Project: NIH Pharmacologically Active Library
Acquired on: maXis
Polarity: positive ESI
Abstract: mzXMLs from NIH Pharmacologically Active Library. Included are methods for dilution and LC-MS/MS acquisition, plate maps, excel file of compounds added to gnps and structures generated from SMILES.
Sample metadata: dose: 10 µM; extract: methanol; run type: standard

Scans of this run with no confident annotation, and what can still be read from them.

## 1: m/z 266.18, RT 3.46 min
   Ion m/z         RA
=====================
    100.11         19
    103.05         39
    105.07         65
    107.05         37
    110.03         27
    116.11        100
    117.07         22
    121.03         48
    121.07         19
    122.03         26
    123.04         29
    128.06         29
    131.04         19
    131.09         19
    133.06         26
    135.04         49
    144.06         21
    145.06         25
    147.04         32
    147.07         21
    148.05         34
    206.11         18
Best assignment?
Tentatively oxprenolol, C=CCOc1ccccc1OCC(O)CNC(C)C (C15H23NO3, [M+H]+).
Candidates for C15H23NO3 [M+H]+, with the chance of each: oxprenolol, C=CCOc1ccccc1OCC(O)CNC(C)C: 0.61; something else: 0.39

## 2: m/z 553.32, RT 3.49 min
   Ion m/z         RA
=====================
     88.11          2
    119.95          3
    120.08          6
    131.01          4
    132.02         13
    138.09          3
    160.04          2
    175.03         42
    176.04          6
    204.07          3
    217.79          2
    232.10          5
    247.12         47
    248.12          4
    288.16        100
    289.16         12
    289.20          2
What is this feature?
Tentatively oxprenolol, C=CCOc1ccccc1OCC(O)CNC(C)C (C15H23NO3, [2M+Na]+). This ion alone may not settle the call.

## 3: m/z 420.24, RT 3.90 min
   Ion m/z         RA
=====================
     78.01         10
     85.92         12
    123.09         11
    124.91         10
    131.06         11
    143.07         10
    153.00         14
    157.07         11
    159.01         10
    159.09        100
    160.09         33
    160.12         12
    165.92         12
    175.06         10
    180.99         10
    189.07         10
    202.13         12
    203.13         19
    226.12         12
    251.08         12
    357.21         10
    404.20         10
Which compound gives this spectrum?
Ion formula probably C20H31N6O4+. The selected precursor is its M+1 isotope peak.

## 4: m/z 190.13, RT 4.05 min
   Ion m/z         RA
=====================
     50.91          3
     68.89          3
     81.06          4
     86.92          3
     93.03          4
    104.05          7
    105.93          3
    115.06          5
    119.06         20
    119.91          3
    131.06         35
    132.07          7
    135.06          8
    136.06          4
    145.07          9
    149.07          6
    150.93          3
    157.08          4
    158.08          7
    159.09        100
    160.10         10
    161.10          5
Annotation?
C11H16N3+; most likely C11H15N3 as [M+H]+. No structure assigned.
Candidates for C11H15N3 [M+H]+, with the chance of each: 3-(1H-benzimidazol-2-yl)-N-methylpropan-1-amine, CNCCCc1nc2ccccc2[nH]1: 0.14; something else: 0.86

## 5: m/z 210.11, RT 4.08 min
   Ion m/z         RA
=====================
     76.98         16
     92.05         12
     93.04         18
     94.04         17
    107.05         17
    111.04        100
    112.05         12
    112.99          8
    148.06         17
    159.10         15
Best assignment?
Tentatively Propoxur, CNC(=O)Oc1ccccc1OC(C)C (C11H15NO3, [M+H]+). Class: Benzene and substituted derivatives.
Candidates for C11H15NO3 [M+H]+, with the chance of each: Propoxur, CNC(=O)Oc1ccccc1OC(C)C: 0.69; something else: 0.31

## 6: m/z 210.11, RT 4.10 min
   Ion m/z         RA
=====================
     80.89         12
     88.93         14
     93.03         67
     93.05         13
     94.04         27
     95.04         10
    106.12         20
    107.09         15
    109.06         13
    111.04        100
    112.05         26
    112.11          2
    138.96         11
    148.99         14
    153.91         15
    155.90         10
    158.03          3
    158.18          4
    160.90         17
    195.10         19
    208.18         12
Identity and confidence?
Ion formula C11H16NO3+; adduct and structure open.

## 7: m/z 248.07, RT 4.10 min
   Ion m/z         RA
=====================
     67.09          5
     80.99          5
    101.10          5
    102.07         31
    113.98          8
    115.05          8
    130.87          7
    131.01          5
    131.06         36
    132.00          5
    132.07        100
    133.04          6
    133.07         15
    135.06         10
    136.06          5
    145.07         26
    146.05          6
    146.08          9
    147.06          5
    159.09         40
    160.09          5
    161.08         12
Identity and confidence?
Ion formula probably C11H15KNO3+. This ion alone may not settle the call.

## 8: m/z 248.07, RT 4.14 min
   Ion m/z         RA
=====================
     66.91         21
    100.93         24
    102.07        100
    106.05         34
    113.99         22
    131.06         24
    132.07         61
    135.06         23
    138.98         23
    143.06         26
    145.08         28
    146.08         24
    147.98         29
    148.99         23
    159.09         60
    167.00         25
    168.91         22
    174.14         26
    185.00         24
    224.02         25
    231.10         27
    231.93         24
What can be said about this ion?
Ion formula probably C11H15KNO3+. This ion alone may not settle the call.

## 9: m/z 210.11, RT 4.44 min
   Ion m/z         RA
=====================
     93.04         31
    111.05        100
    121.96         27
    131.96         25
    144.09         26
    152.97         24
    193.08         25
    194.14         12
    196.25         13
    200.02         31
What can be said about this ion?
Ion formula probably C11H16NO3+.

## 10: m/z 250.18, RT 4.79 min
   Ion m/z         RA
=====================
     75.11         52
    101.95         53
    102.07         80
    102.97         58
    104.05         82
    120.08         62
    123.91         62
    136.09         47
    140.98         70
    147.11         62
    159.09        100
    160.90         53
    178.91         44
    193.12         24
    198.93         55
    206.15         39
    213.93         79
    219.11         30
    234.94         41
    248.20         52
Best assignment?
Ion formula probably C13H25NNaO2+. This ion alone may not settle the call.

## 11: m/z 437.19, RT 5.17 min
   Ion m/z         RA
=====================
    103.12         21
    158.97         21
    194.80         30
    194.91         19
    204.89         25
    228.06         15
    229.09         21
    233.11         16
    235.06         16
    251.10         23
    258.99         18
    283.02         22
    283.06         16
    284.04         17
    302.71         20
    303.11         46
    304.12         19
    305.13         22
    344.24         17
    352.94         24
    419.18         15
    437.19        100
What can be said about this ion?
Ion formula probably C24H30NaO6+. This ion alone may not settle the call.

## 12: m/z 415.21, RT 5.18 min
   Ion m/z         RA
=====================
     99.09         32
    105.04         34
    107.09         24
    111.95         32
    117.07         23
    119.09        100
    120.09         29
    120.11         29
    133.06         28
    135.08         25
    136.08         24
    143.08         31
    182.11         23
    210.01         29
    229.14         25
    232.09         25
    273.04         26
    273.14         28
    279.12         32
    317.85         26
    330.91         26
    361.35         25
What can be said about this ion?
Ion formula C24H31O6+; adduct and structure open. A better scan would help confirm this.

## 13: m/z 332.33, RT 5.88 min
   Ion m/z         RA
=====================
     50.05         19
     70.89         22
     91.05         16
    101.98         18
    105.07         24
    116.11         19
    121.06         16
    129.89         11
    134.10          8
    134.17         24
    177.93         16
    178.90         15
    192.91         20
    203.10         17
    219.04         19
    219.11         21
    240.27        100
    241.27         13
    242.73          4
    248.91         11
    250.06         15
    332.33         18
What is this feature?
Benzyl-dimethyl-tetradecylammonium, CCCCCCCCCCCCCC[N+](C)(C)Cc1ccccc1 or a close isomer (C23H42N, [M]+).

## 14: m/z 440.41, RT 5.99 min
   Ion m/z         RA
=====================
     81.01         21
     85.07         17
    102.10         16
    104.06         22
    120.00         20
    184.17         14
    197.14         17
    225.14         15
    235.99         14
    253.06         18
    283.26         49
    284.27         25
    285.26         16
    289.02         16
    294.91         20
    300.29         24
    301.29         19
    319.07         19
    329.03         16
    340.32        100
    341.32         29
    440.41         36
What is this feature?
Ion formula C27H54NO3+; adduct and structure open. A better scan would help confirm this.

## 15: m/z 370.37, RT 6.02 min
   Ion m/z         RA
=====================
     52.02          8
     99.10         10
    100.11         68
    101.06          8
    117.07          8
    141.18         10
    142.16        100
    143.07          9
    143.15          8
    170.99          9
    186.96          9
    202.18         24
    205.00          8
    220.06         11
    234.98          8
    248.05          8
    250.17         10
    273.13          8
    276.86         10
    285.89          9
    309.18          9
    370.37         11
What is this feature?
Ion formula probably C23H48NO2+.
